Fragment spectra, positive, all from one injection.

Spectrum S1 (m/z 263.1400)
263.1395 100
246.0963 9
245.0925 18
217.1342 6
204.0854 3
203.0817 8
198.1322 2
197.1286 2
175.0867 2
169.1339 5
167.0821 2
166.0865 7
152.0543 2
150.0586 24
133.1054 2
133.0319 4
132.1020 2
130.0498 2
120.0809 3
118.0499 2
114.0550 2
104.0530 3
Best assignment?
Tentative composition C14H19N2O3+. A better scan would help confirm this. Eluted at 74 s.

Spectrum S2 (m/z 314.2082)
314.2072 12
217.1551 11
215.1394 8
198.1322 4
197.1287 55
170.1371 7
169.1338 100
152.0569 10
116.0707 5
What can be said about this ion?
Likely Pro-Val-Val, CC(C)C(NC(=O)C(NC(=O)C1CCCN1)C(C)C)C(=O)O or a close isomer (C15H27N3O4, [M+H]+). Confidence 0.76. Eluted at 74 s.
Assigned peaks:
- m/z 116.0707 C5H10NO2+
- m/z 169.1338 C9H17N2O+
- m/z 197.1287 C10H17N2O2+
- m/z 215.1394 C10H19N2O3+ (loss of C5H9NO)
- m/z 217.1551 C10H21N2O3+ (loss of C5H7NO)
- m/z 314.2072 C15H28N3O4+ precursor
Structure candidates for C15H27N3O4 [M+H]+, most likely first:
- Pro-Val-Val, CC(C)C(NC(=O)C(NC(=O)C1CCCN1)C(C)C)C(=O)O: 0.76
- not listed: 0.24

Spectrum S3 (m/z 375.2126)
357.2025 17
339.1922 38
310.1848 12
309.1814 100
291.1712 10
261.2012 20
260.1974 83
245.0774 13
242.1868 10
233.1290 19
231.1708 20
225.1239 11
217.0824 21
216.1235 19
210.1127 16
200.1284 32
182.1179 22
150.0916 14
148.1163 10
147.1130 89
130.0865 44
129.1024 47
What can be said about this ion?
Tentative composition C17H31N2O7+. Confidence 0.88. Eluted at 75 s.
Assigned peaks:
- m/z 130.0865 C6H12NO2+
- m/z 147.1130 C6H15N2O2+
- m/z 150.0916 C9H12NO+
- m/z 182.1179 C10H16NO2+
- m/z 200.1284 C10H18NO3+
- m/z 210.1127 C11H16NO3+
- m/z 216.1235 C10H18NO4+
- m/z 217.0824 C8H13N2O5+
- m/z 225.1239 C11H17N2O3+
- m/z 231.1708 C11H23N2O3+
- m/z 245.0774 C9H13N2O6+
- m/z 291.1712 C16H23N2O3+ (loss of CH8O4)
- m/z 309.1814 C16H25N2O4+ (loss of CH6O3)
- m/z 339.1922 C17H27N2O5+ (loss of 2 H2O)
- m/z 357.2025 C17H29N2O6+ (loss of H2O)

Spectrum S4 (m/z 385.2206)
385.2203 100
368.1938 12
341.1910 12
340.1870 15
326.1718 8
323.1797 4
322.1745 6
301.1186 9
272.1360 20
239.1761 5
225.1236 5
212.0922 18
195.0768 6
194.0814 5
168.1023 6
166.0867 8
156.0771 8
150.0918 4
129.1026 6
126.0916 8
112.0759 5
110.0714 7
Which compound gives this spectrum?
Candidate ion formulas, none certain: C16H29N6O5+ (85% of fragment height). Precursor loses NH3 to 368.1938. By mass alone: 168.1023 C9H14NO2+, 166.0867 C9H12NO2+, 156.0771 C6H10N3O2+, 150.0918 C9H12NO+, 126.0916 C7H12NO+, 112.0759 C6H10NO+, 110.0714 C5H8N3+. Commonly read as 110.0714 (histidine immonium), though other structures fit. Eluted at 76 s.

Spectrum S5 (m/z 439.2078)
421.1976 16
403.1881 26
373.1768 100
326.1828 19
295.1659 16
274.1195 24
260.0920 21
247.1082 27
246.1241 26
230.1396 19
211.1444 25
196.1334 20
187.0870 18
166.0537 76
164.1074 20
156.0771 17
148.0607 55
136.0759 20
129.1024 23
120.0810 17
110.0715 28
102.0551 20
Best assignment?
Precursor loses H2O to 421.1976, 2 H2O to 403.1881. By mass alone: 164.1074 C10H14NO+, 156.0771 C6H10N3O2+, 148.0607 C5H10NO4+, 136.0759 C8H10NO+, 110.0715 C5H8N3+, 102.0551 C4H8NO2+. Commonly read as 136.0759 (tyrosine immonium), 110.0715 (histidine immonium), though other structures fit. Eluted at 76 s.

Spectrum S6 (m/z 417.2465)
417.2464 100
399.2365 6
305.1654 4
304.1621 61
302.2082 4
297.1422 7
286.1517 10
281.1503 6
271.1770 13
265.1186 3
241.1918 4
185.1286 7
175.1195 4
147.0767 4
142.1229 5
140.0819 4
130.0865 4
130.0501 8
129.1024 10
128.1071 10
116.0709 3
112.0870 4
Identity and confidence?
C17H33N6O6+; most likely C17H32N6O6 as [M+H]+. No structure assigned. A better scan would help confirm this. Confidence 0.80. Eluted at 81 s.
Assigned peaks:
- m/z 112.0870 C5H10N3+
- m/z 116.0709 C5H10NO2+
- m/z 128.1071 C7H14NO+
- m/z 130.0501 C5H8NO3+
- m/z 130.0865 C6H12NO2+
- m/z 140.0819 C6H10N3O+
- m/z 142.1229 C8H16NO+
- m/z 147.0767 C5H11N2O3+
- m/z 175.1195 C6H15N4O2+
- m/z 185.1286 C9H17N2O2+
- m/z 241.1918 C13H25N2O2+
- m/z 271.1770 C12H23N4O3+
- m/z 281.1503 C14H21N2O4+
- m/z 286.1517 C11H20N5O4+
- m/z 302.2082 C14H28N3O4+
- m/z 304.1621 C11H22N5O5+
- m/z 399.2365 C17H31N6O5+ (loss of H2O)
- m/z 417.2464 C17H33N6O6+ precursor

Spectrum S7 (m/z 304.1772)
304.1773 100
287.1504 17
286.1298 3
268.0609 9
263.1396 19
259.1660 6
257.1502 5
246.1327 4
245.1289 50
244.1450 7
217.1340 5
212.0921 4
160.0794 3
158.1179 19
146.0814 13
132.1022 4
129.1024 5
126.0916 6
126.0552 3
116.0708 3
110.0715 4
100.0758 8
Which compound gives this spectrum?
C15H22N5O2+; most likely C15H21N5O2 as [M+H]+. No structure assigned. Confidence 0.76. Eluted at 82 s.
Assigned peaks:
- m/z 100.0758 C5H10NO+
- m/z 110.0715 C5H8N3+
- m/z 116.0708 C5H10NO2+
- m/z 126.0552 C6H8NO2+
- m/z 126.0916 C7H12NO+
- m/z 132.1022 C6H14NO2+
- m/z 158.1179 C8H16NO2+
- m/z 217.1340 C13H17N2O+ (loss of C2H5N3O)
- m/z 244.1450 C14H18N3O+ (loss of CH4N2O)
- m/z 245.1289 C14H17N2O2+ (loss of CH5N3)
- m/z 287.1504 C15H19N4O2+ (loss of NH3)
- m/z 304.1773 C15H22N5O2+ precursor
Structure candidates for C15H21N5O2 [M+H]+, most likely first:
- N=C(N)NCCCC1NC(=O)C(Cc2ccccc2)NC1=O: 0.46
- not listed: 0.54

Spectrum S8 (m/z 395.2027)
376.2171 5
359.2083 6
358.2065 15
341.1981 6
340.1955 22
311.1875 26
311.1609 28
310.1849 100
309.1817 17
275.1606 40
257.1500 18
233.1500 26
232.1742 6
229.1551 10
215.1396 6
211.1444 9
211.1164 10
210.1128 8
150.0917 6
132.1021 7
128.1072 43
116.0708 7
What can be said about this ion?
Tentative composition C16H31N2O9+. Eluted at 82 s.

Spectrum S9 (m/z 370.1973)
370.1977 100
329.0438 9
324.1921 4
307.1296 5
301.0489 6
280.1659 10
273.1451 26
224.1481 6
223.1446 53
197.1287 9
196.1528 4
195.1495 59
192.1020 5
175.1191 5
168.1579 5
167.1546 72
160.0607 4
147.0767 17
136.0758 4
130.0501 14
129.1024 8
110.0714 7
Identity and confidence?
C17H28N3O6+; most likely C17H27N3O6 as [M+H]+. No structure assigned. Confidence 0.87. Eluted at 82 s.
Assigned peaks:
- m/z 110.0714 C5H8N3+
- m/z 130.0501 C5H8NO3+
- m/z 136.0758 C8H10NO+
- m/z 147.0767 C5H11N2O3+
- m/z 160.0607 C6H10NO4+
- m/z 167.1546 C10H19N2+
- m/z 192.1020 C11H14NO2+
- m/z 195.1495 C11H19N2O+
- m/z 197.1287 C10H17N2O2+
- m/z 223.1446 C12H19N2O2+
- m/z 273.1451 C12H21N2O5+ (loss of C5H7NO)
- m/z 280.1659 C14H22N3O3+ (loss of C3H6O3)
- m/z 307.1296 C15H19N2O5+ (loss of C2H9NO)
- m/z 324.1921 C16H26N3O4+ (loss of CH2O2)
- m/z 370.1977 C17H28N3O6+ precursor

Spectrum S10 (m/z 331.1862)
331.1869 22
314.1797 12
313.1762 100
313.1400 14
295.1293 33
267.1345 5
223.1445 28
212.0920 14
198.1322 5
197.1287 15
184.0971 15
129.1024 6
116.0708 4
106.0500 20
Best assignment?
Tentative composition C15H27N2O6+. Confidence 0.84. Eluted at 83 s.
Assigned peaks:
- m/z 106.0500 C3H8NO3+
- m/z 116.0708 C5H10NO2+
- m/z 184.0971 C9H14NO3+
- m/z 197.1287 C10H17N2O2+
- m/z 212.0920 C10H14NO4+
- m/z 223.1445 C12H19N2O2+
- m/z 267.1345 C13H19N2O4+ (loss of C2H8O2)
- m/z 313.1762 C15H25N2O5+ (loss of H2O)
- m/z 331.1869 C15H27N2O6+ precursor

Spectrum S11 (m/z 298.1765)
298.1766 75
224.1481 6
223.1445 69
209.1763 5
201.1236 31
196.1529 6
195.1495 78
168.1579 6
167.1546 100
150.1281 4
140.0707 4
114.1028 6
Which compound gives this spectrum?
Tentative composition C14H24N3O4+. Confidence 0.75. Eluted at 85 s.
Assigned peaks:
- m/z 114.1028 C5H12N3+
- m/z 140.0707 C7H10NO2+
- m/z 150.1281 C10H16N+
- m/z 167.1546 C10H19N2+
- m/z 195.1495 C11H19N2O+
- m/z 201.1236 C9H17N2O3+ (loss of C5H7NO)
- m/z 223.1445 C12H19N2O2+ (loss of C2H5NO2)
- m/z 298.1766 C14H24N3O4+ precursor

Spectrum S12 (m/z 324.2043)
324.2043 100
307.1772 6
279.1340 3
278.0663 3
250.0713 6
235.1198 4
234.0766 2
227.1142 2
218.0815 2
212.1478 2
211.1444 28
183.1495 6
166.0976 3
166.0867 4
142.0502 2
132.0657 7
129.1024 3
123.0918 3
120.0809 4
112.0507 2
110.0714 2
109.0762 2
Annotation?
Candidate ion formulas, none certain: C15H26N5O3+ (78% of fragment height). Precursor loses NH3 to 307.1772. By mass alone: 166.0976 C8H12N3O+, 132.0657 C5H10NO3+, 123.0918 C7H11N2+, 112.0507 C4H6N3O+, 110.0714 C5H8N3+, 109.0762 C6H9N2+. Eluted at 86 s.

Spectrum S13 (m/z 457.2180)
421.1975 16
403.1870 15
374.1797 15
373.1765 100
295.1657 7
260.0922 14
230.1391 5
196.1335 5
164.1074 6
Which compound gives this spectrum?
C21H33N2O9+; most likely C21H32N2O9 as [M+H]+. No structure assigned. Confidence 0.88. Eluted at 86 s.
Assigned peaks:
- m/z 164.1074 C10H14NO+
- m/z 196.1335 C11H18NO2+
- m/z 230.1391 C11H20NO4+
- m/z 295.1657 C15H23N2O4+
- m/z 373.1765 C20H25N2O5+ (loss of CH8O4)
- m/z 403.1870 C21H27N2O6+ (loss of 3 H2O)
- m/z 421.1975 C21H29N2O7+ (loss of 2 H2O)

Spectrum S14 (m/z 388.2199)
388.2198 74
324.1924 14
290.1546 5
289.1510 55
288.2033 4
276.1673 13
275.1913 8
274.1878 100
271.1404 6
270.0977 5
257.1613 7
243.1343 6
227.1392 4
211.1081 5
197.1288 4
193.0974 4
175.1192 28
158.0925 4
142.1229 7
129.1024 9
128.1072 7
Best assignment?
Tentative composition C16H30N5O6+. Confidence 0.64. Eluted at 86 s.
Assigned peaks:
- m/z 128.1072 C7H14NO+
- m/z 142.1229 C8H16NO+
- m/z 158.0925 C6H12N3O2+
- m/z 175.1192 C6H15N4O2+
- m/z 193.0974 C10H13N2O2+
- m/z 197.1288 C10H17N2O2+
- m/z 211.1081 C10H15N2O3+
- m/z 227.1392 C11H19N2O3+
- m/z 243.1343 C11H19N2O4+
- m/z 257.1613 C11H21N4O3+
- m/z 270.0977 C12H16NO6+
- m/z 271.1404 C11H19N4O4+
- m/z 274.1878 C11H24N5O3+
- m/z 276.1673 C10H22N5O4+
- m/z 288.2033 C12H26N5O3+
- m/z 289.1510 C11H21N4O5+ (loss of C5H9NO)
- m/z 388.2198 C16H30N5O6+ precursor

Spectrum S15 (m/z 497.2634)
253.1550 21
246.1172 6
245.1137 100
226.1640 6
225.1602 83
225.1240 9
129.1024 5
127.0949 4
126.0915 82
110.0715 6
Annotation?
By mass alone: 126.0915 C7H12NO+, 110.0715 C5H8N3+. Eluted at 86 s.

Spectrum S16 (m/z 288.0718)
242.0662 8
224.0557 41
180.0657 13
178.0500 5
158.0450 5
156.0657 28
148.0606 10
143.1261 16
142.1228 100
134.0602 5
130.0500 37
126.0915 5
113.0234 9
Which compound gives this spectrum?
C11H14NO8+; most likely C11H13NO8 as [M+H]+. No structure assigned. Confidence 0.85. Eluted at 87 s.
Assigned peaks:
- m/z 113.0234 C5H5O3+
- m/z 126.0915 C7H12NO+
- m/z 130.0500 C5H8NO3+
- m/z 134.0602 C8H8NO+
- m/z 148.0606 C5H10NO4+
- m/z 156.0657 C7H10NO3+
- m/z 158.0450 C6H8NO4+
- m/z 178.0500 C9H8NO3+
- m/z 180.0657 C9H10NO3+
- m/z 224.0557 C10H10NO5+ (loss of CH2O2 + H2O)
- m/z 242.0662 C10H12NO6+ (loss of CH2O2)

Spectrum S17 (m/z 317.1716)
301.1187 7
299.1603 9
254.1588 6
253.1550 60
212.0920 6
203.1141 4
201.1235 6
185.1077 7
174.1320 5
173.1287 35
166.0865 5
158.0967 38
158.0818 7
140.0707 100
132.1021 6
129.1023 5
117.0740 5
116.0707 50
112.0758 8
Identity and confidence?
C14H25N2O6+; most likely C14H24N2O6 as [M+H]+. No structure assigned. Confidence 0.86. Eluted at 88 s.
Assigned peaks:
- m/z 112.0758 C6H10NO+
- m/z 116.0707 C5H10NO2+
- m/z 132.1021 C6H14NO2+
- m/z 140.0707 C7H10NO2+
- m/z 158.0818 C7H12NO3+
- m/z 158.0967 C11H12N+
- m/z 166.0865 C9H12NO2+
- m/z 173.1287 C8H17N2O2+
- m/z 185.1077 C12H13N2+
- m/z 201.1235 C9H17N2O3+
- m/z 212.0920 C10H14NO4+
- m/z 253.1550 C13H21N2O3+ (loss of CH2O2 + H2O)
- m/z 299.1603 C14H23N2O5+ (loss of H2O)

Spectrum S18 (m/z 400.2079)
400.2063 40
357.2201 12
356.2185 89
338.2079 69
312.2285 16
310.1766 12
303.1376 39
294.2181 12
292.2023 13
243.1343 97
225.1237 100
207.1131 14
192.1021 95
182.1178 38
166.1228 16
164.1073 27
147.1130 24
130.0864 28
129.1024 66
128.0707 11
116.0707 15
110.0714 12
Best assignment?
Candidate ion formulas, none certain: C18H30N3O7+ (92% of fragment height). If right, neutral C18H29N3O7, [M+H]+. Assuming C18H30N3O7+: main product ions: 356.2185 C17H30N3O5+, 338.2079 C17H28N3O4+, 312.2285 C16H30N3O3+, 310.1766 C15H24N3O4+, 294.2181 C16H28N3O2+, 292.2023 C16H26N3O2+, 243.1343 C11H19N2O4+, 225.1237 C11H17N2O3+, 207.1131 C11H15N2O2+, 192.1021 C11H14NO2+, 182.1178 C10H16NO2+, 166.1228 C10H16NO+, 164.1073 C10H14NO+, 147.1130 C6H15N2O2+, 130.0864 C6H12NO2+, 128.0707 C6H10NO2+, 116.0707 C5H10NO2+, 110.0714 C5H8N3+. Precursor loses CO2 to 356.2185. Eluted at 88 s.

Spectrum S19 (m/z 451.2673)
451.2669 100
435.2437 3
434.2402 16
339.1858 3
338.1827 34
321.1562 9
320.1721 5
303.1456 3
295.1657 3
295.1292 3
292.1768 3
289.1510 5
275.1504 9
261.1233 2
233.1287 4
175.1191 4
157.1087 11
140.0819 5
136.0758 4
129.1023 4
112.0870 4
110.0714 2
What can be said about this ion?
[M+H]+ of C21H34N6O5; a weak lead is Arg-Tyr-Ile, CCC(C)C(NC(=O)C(Cc1ccc(O)cc1)NC(=O)C(N)CCCN=C(N)N)C(=O)O or something close to it. Confidence 0.52. Eluted at 89 s.
Assigned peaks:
- m/z 110.0714 C5H8N3+
- m/z 112.0870 C5H10N3+
- m/z 136.0758 C8H10NO+
- m/z 140.0819 C6H10N3O+
- m/z 157.1087 C6H13N4O+
- m/z 175.1191 C6H15N4O2+
- m/z 233.1287 C13H17N2O2+
- m/z 261.1233 C14H17N2O3+
- m/z 275.1504 C14H19N4O2+
- m/z 289.1510 C11H21N4O5+
- m/z 292.1768 C14H22N5O2+
- m/z 295.1292 C14H19N2O5+
- m/z 295.1657 C15H23N2O4+
- m/z 303.1456 C15H19N4O3+
- m/z 320.1721 C15H22N5O3+
- m/z 321.1562 C15H21N4O4+
- m/z 338.1827 C15H24N5O4+
- m/z 434.2402 C21H32N5O5+ (loss of NH3)
- m/z 451.2669 C21H35N6O5+ precursor
Structure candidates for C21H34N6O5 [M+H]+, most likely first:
- Arg-Tyr-Ile, CCC(C)C(NC(=O)C(Cc1ccc(O)cc1)NC(=O)C(N)CCCN=C(N)N)C(=O)O: 0.05
- Arg-Tyr-Leu, CC(C)CC(NC(=O)C(Cc1ccc(O)cc1)NC(=O)C(N)CCCN=C(N)N)C(=O)O: 0.05
- not listed: 0.90

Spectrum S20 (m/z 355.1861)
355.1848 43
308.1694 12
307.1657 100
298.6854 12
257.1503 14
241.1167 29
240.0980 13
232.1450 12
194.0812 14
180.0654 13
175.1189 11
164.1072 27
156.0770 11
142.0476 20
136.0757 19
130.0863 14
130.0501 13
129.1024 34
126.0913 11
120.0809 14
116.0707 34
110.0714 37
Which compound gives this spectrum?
C17H27N2O6+; most likely C17H26N2O6 as [M+H]+. No structure assigned. Confidence 0.79. Eluted at 89 s.
Assigned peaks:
- m/z 116.0707 C5H10NO2+
- m/z 126.0913 C7H12NO+
- m/z 130.0501 C5H8NO3+
- m/z 130.0863 C6H12NO2+
- m/z 136.0757 C8H10NO+
- m/z 164.1072 C10H14NO+
- m/z 180.0654 C9H10NO3+
- m/z 194.0812 C10H12NO3+
- m/z 232.1450 C15H20O2+•
- m/z 257.1503 C12H21N2O4+ (loss of C5H6O2)
- m/z 307.1657 C16H23N2O4+ (loss of CH4O2)
- m/z 355.1848 C17H27N2O6+ precursor

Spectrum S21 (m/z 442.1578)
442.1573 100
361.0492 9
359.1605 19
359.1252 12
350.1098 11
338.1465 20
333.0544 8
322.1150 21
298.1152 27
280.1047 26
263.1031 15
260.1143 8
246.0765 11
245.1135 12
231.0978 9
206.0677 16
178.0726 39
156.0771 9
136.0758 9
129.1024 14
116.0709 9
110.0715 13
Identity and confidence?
Tentative composition C17H24N5O9+. Confidence 0.56. Eluted at 91 s.
Assigned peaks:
- m/z 110.0715 C5H8N3+
- m/z 116.0709 C5H10NO2+
- m/z 136.0758 C8H10NO+
- m/z 156.0771 C6H10N3O2+
- m/z 178.0726 C7H8N5O+
- m/z 206.0677 C8H8N5O2+
- m/z 231.0978 C9H15N2O5+
- m/z 245.1135 C10H17N2O5+
- m/z 246.0765 C13H12NO4+
- m/z 260.1143 C12H14N5O2+
- m/z 263.1031 C13H15N2O4+
- m/z 280.1047 C11H14N5O4+
- m/z 298.1152 C11H16N5O5+
- m/z 322.1150 C13H16N5O5+
- m/z 333.0544 C9H11N5O9+•
- m/z 338.1465 C14H20N5O5+
- m/z 350.1098 C14H16N5O6+ (loss of C3H8O3)
- m/z 442.1573 C17H24N5O9+ precursor

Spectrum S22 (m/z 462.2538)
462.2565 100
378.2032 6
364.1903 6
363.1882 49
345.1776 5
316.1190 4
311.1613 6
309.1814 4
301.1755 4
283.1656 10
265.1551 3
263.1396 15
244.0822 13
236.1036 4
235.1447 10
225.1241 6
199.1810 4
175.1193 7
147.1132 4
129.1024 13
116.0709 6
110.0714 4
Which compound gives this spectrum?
By mass alone: 147.1132 C6H15N2O2+, 116.0709 C5H10NO2+, 110.0714 C5H8N3+. Eluted at 92 s.

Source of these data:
Organism or sample type: Bacillus sp. YR335
Mass spectrometer: Q Exactive
Material: culture supernatant
Extract: methanol-water (1:1)
Medium: R2A
Strain: Bacillus sp. YR335
Method: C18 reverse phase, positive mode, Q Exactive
Project: Populus trees 153 microbial isolates
MassIVE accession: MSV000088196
